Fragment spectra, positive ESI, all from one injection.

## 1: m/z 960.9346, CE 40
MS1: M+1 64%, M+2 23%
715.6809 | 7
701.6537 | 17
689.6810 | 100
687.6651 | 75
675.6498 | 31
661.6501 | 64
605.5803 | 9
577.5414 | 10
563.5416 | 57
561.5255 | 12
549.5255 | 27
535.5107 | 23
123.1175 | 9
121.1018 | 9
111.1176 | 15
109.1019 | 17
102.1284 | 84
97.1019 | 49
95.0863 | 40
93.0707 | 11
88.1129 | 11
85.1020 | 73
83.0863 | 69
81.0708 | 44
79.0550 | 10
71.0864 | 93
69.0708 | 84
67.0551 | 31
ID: Ion formula probably C62H122NO5+. (p = 0.50). It comes off at 730 s.
Assigned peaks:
563.5416 C37H71O3+
535.5107 C35H67O3+
123.1175 C9H15+
121.1018 C9H13+
111.1176 C8H15+
109.1019 C8H13+
97.1019 C7H13+
95.0863 C7H11+
93.0707 C7H9+
85.1020 C6H13+
83.0863 C6H11+
81.0708 C6H9+
79.0550 C6H7+
71.0864 C5H11+
69.0708 C5H9+
67.0551 C5H7+

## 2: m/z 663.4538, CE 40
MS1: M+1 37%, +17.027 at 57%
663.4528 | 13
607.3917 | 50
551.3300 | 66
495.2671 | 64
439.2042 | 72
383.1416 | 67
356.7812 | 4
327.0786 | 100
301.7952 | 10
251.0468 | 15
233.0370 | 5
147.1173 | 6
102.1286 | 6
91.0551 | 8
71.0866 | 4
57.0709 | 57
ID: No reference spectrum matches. No formula scored well. Fragments with one fitting formula: 147.1173 C11H15+, 102.1286 C6H16N+, 91.0551 C7H7+. It comes off at 729 s.

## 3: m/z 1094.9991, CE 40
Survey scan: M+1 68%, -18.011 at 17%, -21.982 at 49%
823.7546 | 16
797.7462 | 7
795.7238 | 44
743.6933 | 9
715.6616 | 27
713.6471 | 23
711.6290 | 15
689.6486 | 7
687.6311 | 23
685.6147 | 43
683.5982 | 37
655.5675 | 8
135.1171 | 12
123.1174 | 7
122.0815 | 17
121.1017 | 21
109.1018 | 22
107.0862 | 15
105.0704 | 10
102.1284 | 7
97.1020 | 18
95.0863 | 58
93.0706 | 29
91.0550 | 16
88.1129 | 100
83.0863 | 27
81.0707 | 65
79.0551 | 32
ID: Ion formula probably C69H133NNaO6+. This ion alone may not settle the call. (p = 0.61). It comes off at 729 s.
Assigned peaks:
823.7546 C53H100NaO4+
795.7238 C51H96NaO4+
743.6933 C47H92NaO4+
715.6616 C45H88NaO4+
711.6290 C45H84NaO4+
689.6486 C45H85O4+
685.6147 C43H82NaO4+
683.5982 C43H80NaO4+
655.5675 C41H76NaO4+
135.1171 C10H15+
123.1174 C9H15+
122.0815 C4H12NO3+
121.1017 C9H13+
109.1018 C8H13+
107.0862 C8H11+
105.0704 C8H9+
102.1284 C6H16N+
97.1020 C7H13+
95.0863 C7H11+
93.0706 C7H9+
91.0550 C7H7+
88.1129 C5H14N+
83.0863 C6H11+
81.0707 C6H9+
79.0551 C6H7+

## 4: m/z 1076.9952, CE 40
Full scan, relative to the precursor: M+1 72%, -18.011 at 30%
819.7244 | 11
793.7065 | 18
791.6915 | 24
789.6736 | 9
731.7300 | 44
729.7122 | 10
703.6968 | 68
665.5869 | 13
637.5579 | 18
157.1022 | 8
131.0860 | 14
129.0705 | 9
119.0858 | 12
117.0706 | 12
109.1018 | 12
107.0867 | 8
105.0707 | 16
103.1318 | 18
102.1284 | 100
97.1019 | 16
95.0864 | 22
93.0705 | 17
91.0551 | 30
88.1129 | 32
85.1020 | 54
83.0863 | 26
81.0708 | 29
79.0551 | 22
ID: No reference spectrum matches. No formula scored well. Fragments with one fitting formula: 157.1022 C12H13+, 131.0860 C10H11+, 129.0705 C10H9+, 119.0858 C9H11+, 117.0706 C9H9+, 109.1018 C8H13+, 107.0867 C8H11+, 105.0707 C8H9+, 102.1284 C6H16N+, 97.1019 C7H13+, 95.0864 C7H11+, 93.0705 C7H9+, 91.0551 C7H7+, 88.1129 C5H14N+, 85.1020 C6H13+, 83.0863 C6H11+, 81.0708 C6H9+, 79.0551 C6H7+. It comes off at 731 s.

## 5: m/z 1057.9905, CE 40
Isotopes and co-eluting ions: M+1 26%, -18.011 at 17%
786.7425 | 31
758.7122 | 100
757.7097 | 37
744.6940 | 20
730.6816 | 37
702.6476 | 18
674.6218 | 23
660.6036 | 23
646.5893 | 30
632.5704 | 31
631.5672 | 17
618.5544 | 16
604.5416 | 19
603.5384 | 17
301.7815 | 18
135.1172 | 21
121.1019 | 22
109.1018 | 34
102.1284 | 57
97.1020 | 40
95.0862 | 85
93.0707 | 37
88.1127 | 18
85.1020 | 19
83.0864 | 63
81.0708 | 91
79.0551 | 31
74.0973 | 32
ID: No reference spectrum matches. No formula scored well. Fragments with one fitting formula: 135.1172 C10H15+, 121.1019 C9H13+, 109.1018 C8H13+, 102.1284 C6H16N+, 97.1020 C7H13+, 95.0862 C7H11+, 93.0707 C7H9+, 88.1127 C5H14N+, 85.1020 C6H13+, 83.0864 C6H11+, 81.0708 C6H9+, 79.0551 C6H7+, 74.0973 C4H12N+. It comes off at 731 s.

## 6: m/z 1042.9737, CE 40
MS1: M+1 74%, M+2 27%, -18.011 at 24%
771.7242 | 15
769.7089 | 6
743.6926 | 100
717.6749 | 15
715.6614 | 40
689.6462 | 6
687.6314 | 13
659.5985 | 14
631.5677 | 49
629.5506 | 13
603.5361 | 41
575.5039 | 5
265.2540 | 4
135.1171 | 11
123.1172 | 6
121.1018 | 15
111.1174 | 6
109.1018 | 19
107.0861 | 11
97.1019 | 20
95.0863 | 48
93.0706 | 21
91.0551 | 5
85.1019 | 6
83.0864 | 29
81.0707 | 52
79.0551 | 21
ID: The ion is C67H128NO6+. It comes off at 730 s.

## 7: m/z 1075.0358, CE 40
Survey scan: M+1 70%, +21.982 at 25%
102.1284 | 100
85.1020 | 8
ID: Ion formula probably C69H136NO6+. (p = 0.72). It comes off at 730 s.
Assigned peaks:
85.1020 C6H13+

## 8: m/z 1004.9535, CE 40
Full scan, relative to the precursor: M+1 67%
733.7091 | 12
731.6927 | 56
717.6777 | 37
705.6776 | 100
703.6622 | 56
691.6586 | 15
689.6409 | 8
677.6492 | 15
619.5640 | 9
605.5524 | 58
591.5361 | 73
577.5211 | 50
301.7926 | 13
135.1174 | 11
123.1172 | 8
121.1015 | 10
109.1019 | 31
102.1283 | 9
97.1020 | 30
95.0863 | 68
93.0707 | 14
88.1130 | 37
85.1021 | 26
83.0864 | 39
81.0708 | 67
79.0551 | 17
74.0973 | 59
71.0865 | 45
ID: The ion is C64H126NO6+. Likely class: Glycerolipids. (p = 0.98). It comes off at 731 s.
Assigned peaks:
733.7091 C48H93O4+
703.6622 C46H87O4+
677.6492 C44H85O4+
605.5524 C39H73O4+
577.5211 C37H69O4+
135.1174 C10H15+
123.1172 C9H15+
121.1015 C9H13+
109.1019 C8H13+
97.1020 C7H13+
95.0863 C7H11+
93.0707 C7H9+
85.1021 C6H13+
83.0864 C6H11+
81.0708 C6H9+
79.0551 C6H7+
71.0865 C5H11+

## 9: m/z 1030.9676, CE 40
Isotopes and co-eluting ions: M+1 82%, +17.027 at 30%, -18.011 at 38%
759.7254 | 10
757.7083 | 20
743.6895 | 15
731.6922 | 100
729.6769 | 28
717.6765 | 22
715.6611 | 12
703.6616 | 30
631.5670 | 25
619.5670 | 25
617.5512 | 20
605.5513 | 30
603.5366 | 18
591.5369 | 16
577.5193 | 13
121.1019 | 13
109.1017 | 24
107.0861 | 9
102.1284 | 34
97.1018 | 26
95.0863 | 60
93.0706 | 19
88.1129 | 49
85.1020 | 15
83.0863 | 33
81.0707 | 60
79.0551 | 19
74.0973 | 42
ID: Ion formula probably C66H126NO6+. The selected precursor is its M+2 isotope peak. (p = 0.84). It comes off at 730 s.

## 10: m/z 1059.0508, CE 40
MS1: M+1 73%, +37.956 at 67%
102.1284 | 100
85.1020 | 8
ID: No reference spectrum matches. No formula scored well. Fragments with one fitting formula: 102.1284 C6H16N+, 85.1020 C6H13+. It comes off at 731 s.

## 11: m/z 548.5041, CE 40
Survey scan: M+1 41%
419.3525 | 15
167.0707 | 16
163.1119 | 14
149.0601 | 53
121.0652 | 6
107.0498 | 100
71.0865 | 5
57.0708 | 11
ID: [M+NH4]+ of C35H62O3; probably Irganox 1076, CCCCCCCCCCCCCCCCCCOC(=O)CCc1cc(C(C)(C)C)c(O)c(C(C)(C)C)c1 or a near isomer. (p = 0.82). It comes off at 729 s.
Assigned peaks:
167.0707 C9H11O3+
163.1119 C11H15O+
149.0601 C9H9O2+
121.0652 C8H9O+
107.0498 C7H7O+
71.0865 C5H11+
57.0708 C4H9+
Ranked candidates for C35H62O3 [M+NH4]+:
0.82 Irganox 1076, CCCCCCCCCCCCCCCCCCOC(=O)CCc1cc(C(C)(C)C)c(O)c(C(C)(C)C)c1
0.18 not listed

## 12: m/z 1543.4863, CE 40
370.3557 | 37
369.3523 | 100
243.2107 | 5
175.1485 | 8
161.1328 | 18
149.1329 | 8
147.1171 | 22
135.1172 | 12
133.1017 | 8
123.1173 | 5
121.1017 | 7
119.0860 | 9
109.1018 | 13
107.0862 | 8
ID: The ion is C106H192NO4+. This ion alone may not settle the call. It comes off at 730 s.

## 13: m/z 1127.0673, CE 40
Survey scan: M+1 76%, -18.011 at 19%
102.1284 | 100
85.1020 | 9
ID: Ion formula probably C73H140NO6+. This scan alone may not settle the call. (p = 0.87). It comes off at 729 s.
Assigned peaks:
85.1020 C6H13+

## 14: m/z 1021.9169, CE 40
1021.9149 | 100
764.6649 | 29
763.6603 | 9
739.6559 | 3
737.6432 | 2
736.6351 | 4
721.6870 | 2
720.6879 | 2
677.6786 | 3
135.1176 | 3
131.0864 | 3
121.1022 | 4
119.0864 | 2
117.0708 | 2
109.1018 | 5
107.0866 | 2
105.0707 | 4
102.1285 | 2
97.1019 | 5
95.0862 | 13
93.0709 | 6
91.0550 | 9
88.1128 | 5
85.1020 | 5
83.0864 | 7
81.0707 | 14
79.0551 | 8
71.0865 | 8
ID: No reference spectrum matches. No formula scored well. Fragments with one fitting formula: 135.1176 C10H15+, 131.0864 C10H11+, 121.1022 C9H13+, 119.0864 C9H11+, 117.0708 C9H9+, 109.1018 C8H13+, 107.0866 C8H11+, 105.0707 C8H9+, 102.1285 C6H16N+, 97.1019 C7H13+, 95.0862 C7H11+, 93.0709 C7H9+, 91.0550 C7H7+, 88.1128 C5H14N+, 85.1020 C6H13+, 83.0864 C6H11+, 81.0707 C6H9+, 79.0551 C6H7+. It comes off at 729 s.

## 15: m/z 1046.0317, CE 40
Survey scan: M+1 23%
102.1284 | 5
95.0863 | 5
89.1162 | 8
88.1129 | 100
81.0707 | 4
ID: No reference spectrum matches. No formula scored well. Fragments with one fitting formula: 102.1284 C6H16N+, 88.1129 C5H14N+. It comes off at 731 s.

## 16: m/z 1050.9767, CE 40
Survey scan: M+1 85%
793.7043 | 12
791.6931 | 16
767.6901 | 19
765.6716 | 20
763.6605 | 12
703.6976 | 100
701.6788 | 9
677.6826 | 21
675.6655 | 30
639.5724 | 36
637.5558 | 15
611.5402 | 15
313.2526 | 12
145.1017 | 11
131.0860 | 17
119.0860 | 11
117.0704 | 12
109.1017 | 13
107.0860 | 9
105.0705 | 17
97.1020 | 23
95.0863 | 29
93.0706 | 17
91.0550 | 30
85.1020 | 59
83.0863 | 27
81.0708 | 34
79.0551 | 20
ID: The ion is C69H128NO5+. Likely class: Glycerolipids. This scan alone may not settle the call. (p = 0.95). It comes off at 730 s.
Assigned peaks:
145.1017 C11H13+
131.0860 C10H11+
119.0860 C9H11+
117.0704 C9H9+
109.1017 C8H13+
107.0860 C8H11+
105.0705 C8H9+
97.1020 C7H13+
95.0863 C7H11+
93.0706 C7H9+
91.0550 C7H7+
85.1020 C6H13+
83.0863 C6H11+
81.0708 C6H9+
79.0551 C6H7+

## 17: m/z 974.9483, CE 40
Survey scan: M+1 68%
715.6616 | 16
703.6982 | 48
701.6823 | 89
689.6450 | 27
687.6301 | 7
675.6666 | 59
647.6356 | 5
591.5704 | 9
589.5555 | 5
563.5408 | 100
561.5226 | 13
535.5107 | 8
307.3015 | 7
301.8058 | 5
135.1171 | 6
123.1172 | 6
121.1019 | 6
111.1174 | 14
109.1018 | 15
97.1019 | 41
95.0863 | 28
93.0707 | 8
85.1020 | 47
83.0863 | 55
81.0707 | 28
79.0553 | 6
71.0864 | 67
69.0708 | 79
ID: Ion formula probably C63H124NO5+. (p = 0.84). It comes off at 732 s.
Assigned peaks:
647.6356 C43H83O3+
307.3015 C21H39O+
135.1171 C10H15+
123.1172 C9H15+
121.1019 C9H13+
111.1174 C8H15+
109.1018 C8H13+
97.1019 C7H13+
95.0863 C7H11+
93.0707 C7H9+
85.1020 C6H13+
83.0863 C6H11+
81.0707 C6H9+
79.0553 C6H7+
71.0864 C5H11+
69.0708 C5H9+

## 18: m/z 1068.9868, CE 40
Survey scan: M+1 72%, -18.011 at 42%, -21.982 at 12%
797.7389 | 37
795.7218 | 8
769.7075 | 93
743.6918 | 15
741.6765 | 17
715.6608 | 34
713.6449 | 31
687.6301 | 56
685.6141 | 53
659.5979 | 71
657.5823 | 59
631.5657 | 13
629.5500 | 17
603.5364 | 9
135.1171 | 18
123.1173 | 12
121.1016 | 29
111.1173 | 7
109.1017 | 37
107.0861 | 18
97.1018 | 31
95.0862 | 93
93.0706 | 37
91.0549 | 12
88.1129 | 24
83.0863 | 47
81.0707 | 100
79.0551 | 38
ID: Ion formula probably C69H130NO6+. This scan alone may not settle the call. (p = 0.87). It comes off at 728 s.
Assigned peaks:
135.1171 C10H15+
123.1173 C9H15+
121.1016 C9H13+
111.1173 C8H15+
109.1017 C8H13+
107.0861 C8H11+
97.1018 C7H13+
95.0862 C7H11+
93.0706 C7H9+
91.0549 C7H7+
83.0863 C6H11+
81.0707 C6H9+
79.0551 C6H7+

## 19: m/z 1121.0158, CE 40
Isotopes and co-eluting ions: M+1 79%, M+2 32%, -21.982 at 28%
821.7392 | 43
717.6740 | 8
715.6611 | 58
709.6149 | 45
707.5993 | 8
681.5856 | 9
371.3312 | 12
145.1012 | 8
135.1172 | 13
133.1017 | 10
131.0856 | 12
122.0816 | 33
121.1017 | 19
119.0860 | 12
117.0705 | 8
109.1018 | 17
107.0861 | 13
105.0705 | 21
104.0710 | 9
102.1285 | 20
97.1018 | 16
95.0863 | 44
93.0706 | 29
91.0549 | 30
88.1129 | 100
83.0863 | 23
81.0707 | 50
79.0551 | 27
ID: Ion formula probably C71H135NNaO6+. This ion alone may not settle the call. (p = 0.82). It comes off at 731 s.
Assigned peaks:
821.7392 C53H98NaO4+
715.6611 C45H88NaO4+
709.6149 C45H82NaO4+
707.5993 C45H80NaO4+
681.5856 C43H78NaO4+
371.3312 C24H44NaO+
145.1012 C11H13+
135.1172 C10H15+
133.1017 C10H13+
131.0856 C10H11+
122.0816 C4H12NO3+
121.1017 C9H13+
119.0860 C9H11+
117.0705 C9H9+
109.1018 C8H13+
107.0861 C8H11+
105.0705 C8H9+
104.0710 C4H10NO2+
102.1285 C6H16N+
97.1018 C7H13+
95.0863 C7H11+
93.0706 C7H9+
91.0549 C7H7+
88.1129 C5H14N+
83.0863 C6H11+
81.0707 C6H9+
79.0551 C6H7+

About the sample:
Organism: Homo sapiens; Rickettsia parkeri
Mass spectrometer: Thermo Q Exactive HF hybrid Orbitrap
Sample metadata: treatment: Rickettsia parkeri infection; time: 4 days; strain: A549; material: A549 cells
Title: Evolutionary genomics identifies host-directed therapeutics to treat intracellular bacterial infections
